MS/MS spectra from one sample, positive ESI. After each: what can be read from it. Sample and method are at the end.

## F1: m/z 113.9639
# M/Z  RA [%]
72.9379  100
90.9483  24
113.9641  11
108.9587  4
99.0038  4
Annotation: Likely iron adduct ion: FeC2H4NO+. Estimated probability 0.97.

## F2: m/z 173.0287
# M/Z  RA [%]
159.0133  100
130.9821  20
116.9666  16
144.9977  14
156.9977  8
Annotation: Likely magnesium adduct ion: MgC4H6N4ONa+. Estimated probability 0.83.

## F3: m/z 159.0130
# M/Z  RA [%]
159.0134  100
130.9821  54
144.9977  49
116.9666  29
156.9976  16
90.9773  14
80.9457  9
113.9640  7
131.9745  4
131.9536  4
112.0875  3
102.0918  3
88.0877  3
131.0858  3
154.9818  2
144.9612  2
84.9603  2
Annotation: Reads as inorganic or metal-containing ion. Estimated probability 0.80.

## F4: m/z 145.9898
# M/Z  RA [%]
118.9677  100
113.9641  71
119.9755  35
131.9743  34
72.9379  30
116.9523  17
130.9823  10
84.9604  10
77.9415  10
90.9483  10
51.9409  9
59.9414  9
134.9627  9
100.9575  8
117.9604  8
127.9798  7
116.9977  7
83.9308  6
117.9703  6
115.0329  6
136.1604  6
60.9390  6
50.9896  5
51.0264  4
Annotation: Reads as inorganic or metal-containing ion. Estimated probability 0.80.

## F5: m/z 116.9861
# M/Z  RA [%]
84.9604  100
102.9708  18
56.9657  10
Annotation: Reads as inorganic or metal-containing ion. Estimated probability 0.80.

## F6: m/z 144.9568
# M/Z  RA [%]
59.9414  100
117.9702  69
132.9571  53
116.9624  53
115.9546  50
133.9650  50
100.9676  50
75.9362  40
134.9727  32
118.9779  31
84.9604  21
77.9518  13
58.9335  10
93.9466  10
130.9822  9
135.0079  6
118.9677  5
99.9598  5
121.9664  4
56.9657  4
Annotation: Reads as inorganic or metal-containing ion. Estimated probability 0.80.

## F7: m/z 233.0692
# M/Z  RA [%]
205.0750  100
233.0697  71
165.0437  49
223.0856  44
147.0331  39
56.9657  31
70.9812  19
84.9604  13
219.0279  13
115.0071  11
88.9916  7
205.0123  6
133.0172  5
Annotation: Likely calcium adduct ion: CaC8H17O5+. Estimated probability 0.61.

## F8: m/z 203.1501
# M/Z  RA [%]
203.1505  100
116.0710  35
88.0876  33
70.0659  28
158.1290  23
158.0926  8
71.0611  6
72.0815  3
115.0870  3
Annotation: Tentatively Symmetric dimethylarginine, CN=C(NC)NCCCC(N)C(=O)O (C8H18N4O2, [M+H]+). Likely class: Carboxylic acids and derivatives. Estimated probability 0.53.
Chance of each structure for C8H18N4O2 [M+H]+: Symmetric dimethylarginine, CN=C(NC)NCCCC(N)C(=O)O: 0.53; N,N-dimethylarginine, [H]N=C(NCCCC(N)C(=O)O)N(C)C: 0.12; not listed: 0.35
Peaks: 70.0659 C4H8N+; 71.0611 C3H7N2+; 72.0815 C4H10N+; 88.0876 C3H10N3+; 115.0870 C5H11N2O+; 116.0710 C5H10NO2+; 158.0926 C6H12N3O2+; 158.1290 C7H16N3O+; 203.1505 precursor

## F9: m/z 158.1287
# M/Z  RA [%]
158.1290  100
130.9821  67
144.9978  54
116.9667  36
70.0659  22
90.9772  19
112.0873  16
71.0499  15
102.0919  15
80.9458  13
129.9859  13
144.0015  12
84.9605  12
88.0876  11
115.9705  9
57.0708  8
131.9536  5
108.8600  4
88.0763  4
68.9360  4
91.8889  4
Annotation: Composition C7H16N3O+; not identified further. May be an in-source fragment.

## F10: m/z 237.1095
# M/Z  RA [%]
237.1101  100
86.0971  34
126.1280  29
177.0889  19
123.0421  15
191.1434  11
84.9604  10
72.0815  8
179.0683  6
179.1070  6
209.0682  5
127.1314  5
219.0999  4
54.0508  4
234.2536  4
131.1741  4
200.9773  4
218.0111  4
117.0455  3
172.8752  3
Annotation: Mass differences fit H2O to 219.0999, C2H4O2 to 177.0889. No formula scored well. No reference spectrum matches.

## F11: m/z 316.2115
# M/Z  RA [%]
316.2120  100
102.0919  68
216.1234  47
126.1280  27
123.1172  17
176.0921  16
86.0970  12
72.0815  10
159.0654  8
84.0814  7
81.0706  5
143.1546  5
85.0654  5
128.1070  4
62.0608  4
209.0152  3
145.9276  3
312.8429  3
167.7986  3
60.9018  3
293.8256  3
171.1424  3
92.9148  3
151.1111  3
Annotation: Tentatively COC(=O)CCC(=O)OCCN1C(C)(C)CC(O)CC1(C)C or a related isomer (C16H29NO5, [M+H]+). Estimated probability 0.50.
Chance of each structure for C16H29NO5 [M+H]+: COC(=O)CCC(=O)OCCN1C(C)(C)CC(O)CC1(C)C: 0.40; C=C(CC(=O)OC)OOCCN1C(C)(C)CC(O)CC1(C)C: 0.17; not listed: 0.43
Peaks: 62.0608 C2H8NO+; 72.0815 C4H10N+; 81.0706 C6H9+; 84.0814 C5H10N+; 85.0654 C5H9O+; 86.0970 C5H12N+; 102.0919 C5H12NO+; 123.1172 C9H15+; 126.1280 C8H16N+; 128.1070 C7H14NO+; 159.0654 C7H11O4+; 176.0921 C7H14NO4+; 216.1234 C10H18NO4+; 316.2120 precursor

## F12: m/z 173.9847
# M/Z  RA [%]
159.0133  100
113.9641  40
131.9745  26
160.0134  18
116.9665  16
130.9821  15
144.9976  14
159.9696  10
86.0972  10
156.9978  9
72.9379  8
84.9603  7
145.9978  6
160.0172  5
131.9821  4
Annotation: Reads as inorganic or metal-containing ion. Estimated probability 0.80.

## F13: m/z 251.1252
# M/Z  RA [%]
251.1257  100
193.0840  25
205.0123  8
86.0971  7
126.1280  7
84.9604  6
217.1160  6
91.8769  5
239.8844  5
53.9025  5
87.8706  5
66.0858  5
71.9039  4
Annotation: Small ions: 86.0971 C5H12N+. Commonly read as 86.0971 (leucine or isoleucine immonium), though other structures fit. No formula scored well. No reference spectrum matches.

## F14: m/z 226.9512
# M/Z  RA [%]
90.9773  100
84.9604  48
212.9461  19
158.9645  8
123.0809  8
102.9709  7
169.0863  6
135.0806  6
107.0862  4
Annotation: Reads as inorganic or metal-containing ion. Estimated probability 0.80.

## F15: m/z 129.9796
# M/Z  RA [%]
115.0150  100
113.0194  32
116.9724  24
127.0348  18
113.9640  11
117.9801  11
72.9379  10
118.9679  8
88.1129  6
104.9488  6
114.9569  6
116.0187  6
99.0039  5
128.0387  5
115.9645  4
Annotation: Reads as inorganic or metal-containing ion. Estimated probability 0.80.

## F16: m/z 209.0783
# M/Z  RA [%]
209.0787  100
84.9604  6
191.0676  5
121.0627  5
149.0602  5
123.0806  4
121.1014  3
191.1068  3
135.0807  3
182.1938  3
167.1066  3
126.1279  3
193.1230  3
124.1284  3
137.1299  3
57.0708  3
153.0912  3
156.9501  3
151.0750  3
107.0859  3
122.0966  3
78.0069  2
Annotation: Ion formula probably C9H14NaO4+. The call may need more than this one scan. Estimated probability 0.80.
Peaks: 57.0708 C4H9+; 107.0859 C8H11+; 121.0627 C6H10NaO+; 123.0806 C8H11O+; 135.0807 C9H11O+; 149.0602 C9H9O2+; 151.0750 C9H11O2+; 191.0676 C9H12NaO3+; 209.0787 precursor

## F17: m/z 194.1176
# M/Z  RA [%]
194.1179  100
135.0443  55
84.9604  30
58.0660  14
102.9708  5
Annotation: Tentatively (4-carboxyphenyl)methyl-trimethylazanium, C[N+](C)(C)Cc1ccc(C(=O)O)cc1 (C11H16NO2, [M]+). Estimated probability 0.53.
Chance of each structure for C11H16NO2 [M]+: (4-carboxyphenyl)methyl-trimethylazanium, C[N+](C)(C)Cc1ccc(C(=O)O)cc1: 0.53; (3-carboxyphenyl)methyl-trimethylazanium, C[N+](C)(C)Cc1cccc(C(=O)O)c1: 0.05; not listed: 0.42
Peaks: 58.0660 C3H8N+; 135.0443 C8H7O2+; 194.1179 precursor

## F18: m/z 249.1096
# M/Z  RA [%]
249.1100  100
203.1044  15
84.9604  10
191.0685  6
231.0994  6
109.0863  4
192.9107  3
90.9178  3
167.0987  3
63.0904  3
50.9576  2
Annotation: Ion formula probably C12H18NaO4+. The call may need more than this one scan.

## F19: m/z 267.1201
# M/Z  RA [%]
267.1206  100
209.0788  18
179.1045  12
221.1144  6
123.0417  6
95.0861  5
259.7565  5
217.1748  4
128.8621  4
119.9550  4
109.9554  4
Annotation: Ion formula probably C12H20NaO5+. Estimated probability 0.69.
Peaks: 95.0861 C7H11+; 123.0417 C5H8NaO2+; 179.1045 C9H16NaO2+; 209.0788 C9H14NaO4+; 267.1206 precursor

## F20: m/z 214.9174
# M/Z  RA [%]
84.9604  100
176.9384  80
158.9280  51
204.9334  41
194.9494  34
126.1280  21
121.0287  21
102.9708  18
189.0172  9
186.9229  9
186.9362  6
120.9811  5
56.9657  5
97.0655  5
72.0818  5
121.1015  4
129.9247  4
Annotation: Reads as inorganic or metal-containing ion. Estimated probability 0.80.

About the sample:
MS platform: Q Exactive
Preparation in this study: Chemical standards in a 96-well plate, analysed by LC-MS/MS on a Q Exactive, positive mode (p).
Run type: standard
Method: Q Exactive, positive mode, LC-MS/MS
Dataset: MSMS-Chooser - GNPS00006
Keywords: GNPS, Chemical Standards, MSMS-Chooser
